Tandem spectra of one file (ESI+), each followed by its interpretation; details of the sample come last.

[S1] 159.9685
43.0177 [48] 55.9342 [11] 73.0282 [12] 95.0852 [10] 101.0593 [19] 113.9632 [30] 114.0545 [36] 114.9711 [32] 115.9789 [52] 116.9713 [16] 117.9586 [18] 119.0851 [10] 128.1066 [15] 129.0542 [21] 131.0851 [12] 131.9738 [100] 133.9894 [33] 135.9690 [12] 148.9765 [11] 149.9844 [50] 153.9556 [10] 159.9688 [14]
Probably not a sample metabolite as such: iron adduct ion, FeC3H6NO3+. Estimated probability 0.97. RT 1861 s.

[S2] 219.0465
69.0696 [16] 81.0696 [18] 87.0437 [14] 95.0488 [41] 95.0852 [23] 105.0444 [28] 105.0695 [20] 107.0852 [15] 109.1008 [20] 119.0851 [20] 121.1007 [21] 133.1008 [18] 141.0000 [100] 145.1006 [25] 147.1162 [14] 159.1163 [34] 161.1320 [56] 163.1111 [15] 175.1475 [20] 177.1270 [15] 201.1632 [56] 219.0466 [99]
Diphenylsulfone, O=S(=O)(c1ccccc1)c1ccccc1; C12H10O2S, [M+H]+. No standard was run. RT 1863 s.

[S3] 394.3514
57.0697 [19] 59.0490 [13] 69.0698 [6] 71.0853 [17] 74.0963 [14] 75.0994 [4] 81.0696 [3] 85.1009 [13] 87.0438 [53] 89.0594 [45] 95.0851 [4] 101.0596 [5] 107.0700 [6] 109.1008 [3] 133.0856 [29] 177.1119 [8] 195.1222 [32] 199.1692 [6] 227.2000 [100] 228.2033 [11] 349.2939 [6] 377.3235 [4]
Best ion formula, uncertain: C21H48NO5+. Estimated probability 0.84. RT 1858 s.
Peak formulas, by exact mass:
- m/z 57.0697 C4H9+
- m/z 59.0490 C3H7O+
- m/z 69.0698 C5H9+
- m/z 71.0853 C5H11+
- m/z 85.1009 C6H13+
- m/z 87.0438 C4H7O2+
- m/z 101.0596 C5H9O2+
- m/z 107.0700 C4H11O3+
- m/z 195.1222 C8H19O5+
- m/z 199.1692 C12H23O2+
- m/z 349.2939 C19H41O5+

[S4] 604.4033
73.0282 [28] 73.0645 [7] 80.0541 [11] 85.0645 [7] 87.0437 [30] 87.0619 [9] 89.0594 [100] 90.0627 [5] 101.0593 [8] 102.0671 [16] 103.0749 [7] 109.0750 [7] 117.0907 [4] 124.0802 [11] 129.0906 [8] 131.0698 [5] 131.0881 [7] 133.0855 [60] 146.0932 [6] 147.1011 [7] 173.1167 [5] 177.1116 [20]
Best ion formula, uncertain: C31H58NO10+. RT 1865 s.
Peak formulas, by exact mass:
- m/z 73.0282 C3H5O2+
- m/z 73.0645 C4H9O+
- m/z 85.0645 C5H9O+
- m/z 87.0437 C4H7O2+
- m/z 89.0594 C4H9O2+
- m/z 101.0593 C5H9O2+
- m/z 103.0749 C5H11O2+
- m/z 117.0907 C6H13O2+
- m/z 129.0906 C7H13O2+
- m/z 131.0698 C6H11O3+
- m/z 133.0855 C6H13O3+
- m/z 147.1011 C7H15O3+
- m/z 173.1167 C9H17O3+
- m/z 177.1116 C8H17O4+

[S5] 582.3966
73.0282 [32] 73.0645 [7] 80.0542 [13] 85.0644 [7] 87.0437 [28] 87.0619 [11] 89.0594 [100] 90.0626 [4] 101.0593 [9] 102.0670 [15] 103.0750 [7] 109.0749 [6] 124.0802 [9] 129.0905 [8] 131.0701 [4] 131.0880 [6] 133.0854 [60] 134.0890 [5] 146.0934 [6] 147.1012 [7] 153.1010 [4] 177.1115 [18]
By mass alone: 147.1012 C7H15O3+, 133.0854 C6H13O3+, 129.0905 C7H13O2+, 103.0750 C5H11O2+, 101.0593 C5H9O2+, 89.0594 C4H9O2+, 87.0437 C4H7O2+, 85.0644 C5H9O+, 73.0645 C4H9O+, 73.0282 C3H5O2+. Candidate ion formulas, none certain: C32H56NO8+ 0.13. RT 1858 s.

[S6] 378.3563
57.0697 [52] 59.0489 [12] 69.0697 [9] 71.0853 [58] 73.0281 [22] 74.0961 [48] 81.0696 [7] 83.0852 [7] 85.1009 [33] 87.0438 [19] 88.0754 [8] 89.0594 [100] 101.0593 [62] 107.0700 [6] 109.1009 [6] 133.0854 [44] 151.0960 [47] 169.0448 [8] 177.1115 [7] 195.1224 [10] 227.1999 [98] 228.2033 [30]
Best ion formula, uncertain: C21H48NO4+. Estimated probability 0.78. RT 1865 s.
Peak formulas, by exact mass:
- m/z 57.0697 C4H9+
- m/z 59.0489 C3H7O+
- m/z 69.0697 C5H9+
- m/z 71.0853 C5H11+
- m/z 73.0281 C3H5O2+
- m/z 81.0696 C6H9+
- m/z 83.0852 C6H11+
- m/z 85.1009 C6H13+
- m/z 87.0438 C4H7O2+
- m/z 101.0593 C5H9O2+
- m/z 107.0700 C4H11O3+
- m/z 109.1009 C8H13+
- m/z 151.0960 C6H15O4+

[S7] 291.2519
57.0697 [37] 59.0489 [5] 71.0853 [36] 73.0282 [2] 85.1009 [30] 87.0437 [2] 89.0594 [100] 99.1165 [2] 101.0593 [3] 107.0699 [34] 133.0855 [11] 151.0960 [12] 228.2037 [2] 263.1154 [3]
Tentatively 2-[2-(2-decoxyethoxy)ethoxy]ethanol, CCCCCCCCCCOCCOCCOCCO or a related isomer (C16H34O4, [M+H]+). Likely class: Organooxygen compounds. Estimated probability 0.55. RT 1866 s.
Candidates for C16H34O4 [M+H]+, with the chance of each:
- 2-[2-(2-decoxyethoxy)ethoxy]ethanol, CCCCCCCCCCOCCOCCOCCO 55%
- 2-[2-(2-decan-2-yloxyethoxy)ethoxy]ethanol, CCCCCCCCC(C)OCCOCCOCCO 4%
- other 41%
Peak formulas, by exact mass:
- m/z 57.0697 C4H9+
- m/z 59.0489 C3H7O+
- m/z 71.0853 C5H11+
- m/z 85.1009 C6H13+
- m/z 107.0699 C4H11O3+
- m/z 151.0960 C6H15O4+

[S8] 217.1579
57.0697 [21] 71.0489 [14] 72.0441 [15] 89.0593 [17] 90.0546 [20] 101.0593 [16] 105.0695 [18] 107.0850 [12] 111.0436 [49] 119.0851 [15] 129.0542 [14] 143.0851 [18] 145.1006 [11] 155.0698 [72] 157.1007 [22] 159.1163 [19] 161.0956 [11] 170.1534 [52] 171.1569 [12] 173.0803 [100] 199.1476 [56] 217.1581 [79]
Best ion formula, uncertain: C15H21O+. Possibly formed in the source. RT 1866 s.

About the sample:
Organism: Archangium primigenium
MS platform: Orbitrap Fusion
Sample metadata: method: Orbitrap Fusion
Project: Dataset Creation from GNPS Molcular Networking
Keywords: Archangium
